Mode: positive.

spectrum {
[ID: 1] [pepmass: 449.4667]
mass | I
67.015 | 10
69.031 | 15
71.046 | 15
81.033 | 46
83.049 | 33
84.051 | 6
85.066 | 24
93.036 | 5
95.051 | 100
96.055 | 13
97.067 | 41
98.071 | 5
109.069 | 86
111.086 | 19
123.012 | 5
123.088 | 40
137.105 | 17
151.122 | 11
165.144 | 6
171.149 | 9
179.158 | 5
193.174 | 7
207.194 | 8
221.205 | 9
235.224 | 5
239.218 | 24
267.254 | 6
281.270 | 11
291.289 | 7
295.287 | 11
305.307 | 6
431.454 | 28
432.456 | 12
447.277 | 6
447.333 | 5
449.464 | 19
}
Fragments with one fitting formula: 171.149 C9H19N2O+, 83.049 C5H7O+. No formula scored well. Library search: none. It comes off at 8.5 min.

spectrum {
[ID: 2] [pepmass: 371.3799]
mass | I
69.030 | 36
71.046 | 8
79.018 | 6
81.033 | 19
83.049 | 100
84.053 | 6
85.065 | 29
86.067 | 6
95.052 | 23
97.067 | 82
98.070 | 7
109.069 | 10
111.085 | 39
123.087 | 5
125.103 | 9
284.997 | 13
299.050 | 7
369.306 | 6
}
Fragments with one fitting formula: 83.049 C5H7O+, 81.033 C5H5O+, 79.018 C5H3O+. No formula scored well. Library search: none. It comes off at 6.9 min.

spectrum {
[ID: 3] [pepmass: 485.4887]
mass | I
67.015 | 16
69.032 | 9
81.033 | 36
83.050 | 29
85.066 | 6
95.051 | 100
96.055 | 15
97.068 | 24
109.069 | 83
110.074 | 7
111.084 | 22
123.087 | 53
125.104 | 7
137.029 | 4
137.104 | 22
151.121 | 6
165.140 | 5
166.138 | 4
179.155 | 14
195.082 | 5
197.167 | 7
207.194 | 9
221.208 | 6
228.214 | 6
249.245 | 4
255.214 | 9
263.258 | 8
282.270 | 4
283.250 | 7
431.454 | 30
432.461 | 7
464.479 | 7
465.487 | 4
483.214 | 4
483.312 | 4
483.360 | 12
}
Fragments with one fitting formula: 83.050 C5H7O+, 81.033 C5H5O+. No formula scored well. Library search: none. It comes off at 7.7 min.

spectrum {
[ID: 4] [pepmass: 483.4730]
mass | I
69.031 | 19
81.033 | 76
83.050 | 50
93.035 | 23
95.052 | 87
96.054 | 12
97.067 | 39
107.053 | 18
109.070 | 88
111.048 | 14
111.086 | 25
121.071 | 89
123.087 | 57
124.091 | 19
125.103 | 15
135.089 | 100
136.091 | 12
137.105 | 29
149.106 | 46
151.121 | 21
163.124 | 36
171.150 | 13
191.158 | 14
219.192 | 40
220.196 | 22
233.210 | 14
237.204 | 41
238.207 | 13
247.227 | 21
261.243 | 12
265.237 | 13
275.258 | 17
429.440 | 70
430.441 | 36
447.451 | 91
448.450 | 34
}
Neutral losses: 2 H2O to 447.451, 3 H2O to 429.440. Fragments with one fitting formula: 81.033 C5H5O+. No formula scored well. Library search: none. It comes off at 7.2 min.

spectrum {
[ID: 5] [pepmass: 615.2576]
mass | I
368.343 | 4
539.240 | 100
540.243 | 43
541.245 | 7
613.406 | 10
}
Best ion formula, uncertain: C34H40NaO9+. Confidence 0.66. It comes off at 6.1 min.
Annotated peaks: 539.240 C32H36NaO6+ (loss of C2H4O3)
Ranked candidates for C34H40O9 [M+Na]+: COc1cc(CC2CC#CC3CCCC34CCC(C4)Oc3cc(cc(O)c3O)C3CC(OC(=O)CO)CC2O3)ccc1O (in silico) (0.17); not listed (0.83)

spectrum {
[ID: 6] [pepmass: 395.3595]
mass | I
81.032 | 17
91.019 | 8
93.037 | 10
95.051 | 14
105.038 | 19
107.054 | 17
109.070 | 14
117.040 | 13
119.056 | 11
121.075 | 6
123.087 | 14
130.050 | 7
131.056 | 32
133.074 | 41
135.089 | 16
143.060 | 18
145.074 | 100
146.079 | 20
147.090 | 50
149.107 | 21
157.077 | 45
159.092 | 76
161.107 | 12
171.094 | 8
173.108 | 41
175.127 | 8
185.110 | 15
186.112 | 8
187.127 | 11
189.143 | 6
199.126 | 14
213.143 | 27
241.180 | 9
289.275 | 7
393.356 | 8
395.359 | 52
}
Fragments with one fitting formula: 161.107 C10H13N2+, 159.092 C10H11N2+, 130.050 C5H8NO3+. Possible markers: 159.092 (tryptophan immonium). No formula scored well. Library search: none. It comes off at 6.1 min.

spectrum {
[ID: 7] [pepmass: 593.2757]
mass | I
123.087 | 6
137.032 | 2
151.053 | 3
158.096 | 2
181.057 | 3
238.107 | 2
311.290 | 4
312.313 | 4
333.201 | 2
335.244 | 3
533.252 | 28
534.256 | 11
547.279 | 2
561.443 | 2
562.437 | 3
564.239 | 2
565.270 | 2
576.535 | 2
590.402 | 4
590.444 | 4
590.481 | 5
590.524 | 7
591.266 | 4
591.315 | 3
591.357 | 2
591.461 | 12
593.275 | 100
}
Best ion formula, uncertain: C35H37N4O5+. A better scan would help confirm this. It comes off at 7.5 min.

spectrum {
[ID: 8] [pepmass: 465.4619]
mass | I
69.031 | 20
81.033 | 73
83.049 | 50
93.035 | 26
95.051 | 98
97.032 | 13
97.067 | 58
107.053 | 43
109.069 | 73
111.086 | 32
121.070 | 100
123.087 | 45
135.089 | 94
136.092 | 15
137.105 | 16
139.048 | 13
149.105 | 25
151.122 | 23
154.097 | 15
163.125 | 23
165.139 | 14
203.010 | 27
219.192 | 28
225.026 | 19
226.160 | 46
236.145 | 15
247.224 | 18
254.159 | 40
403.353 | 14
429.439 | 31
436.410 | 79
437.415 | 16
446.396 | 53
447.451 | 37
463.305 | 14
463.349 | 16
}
Neutral losses: H2O to 447.451, 2 H2O to 429.439. Fragments with one fitting formula: 154.097 C7H12N3O+, 83.049 C5H7O+, 81.033 C5H5O+. No formula scored well. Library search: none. It comes off at 7.2 min.

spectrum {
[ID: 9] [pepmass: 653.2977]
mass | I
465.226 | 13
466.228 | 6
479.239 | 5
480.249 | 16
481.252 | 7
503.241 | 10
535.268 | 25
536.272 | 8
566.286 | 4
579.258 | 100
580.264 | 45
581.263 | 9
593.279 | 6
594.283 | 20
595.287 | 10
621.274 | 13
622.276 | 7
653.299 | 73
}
C37H41N4O7+; most likely C37H40N4O7 as [M+H]+. No structure assigned. It comes off at 6.7 min.

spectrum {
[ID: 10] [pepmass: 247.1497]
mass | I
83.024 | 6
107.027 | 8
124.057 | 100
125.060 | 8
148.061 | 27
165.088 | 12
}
No formula scored well. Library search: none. It comes off at 9.1 min.

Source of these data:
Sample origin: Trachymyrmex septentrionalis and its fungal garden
Mass spectrometer: impact HD
Study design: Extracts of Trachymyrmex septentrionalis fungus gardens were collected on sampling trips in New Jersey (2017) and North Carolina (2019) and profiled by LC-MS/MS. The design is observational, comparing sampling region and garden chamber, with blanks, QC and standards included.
This injection: extract: dichloromethane:methanol 2:1; material: fungus garden; latitude and longitude as deposited: 35.86 N, 78.76 W
Data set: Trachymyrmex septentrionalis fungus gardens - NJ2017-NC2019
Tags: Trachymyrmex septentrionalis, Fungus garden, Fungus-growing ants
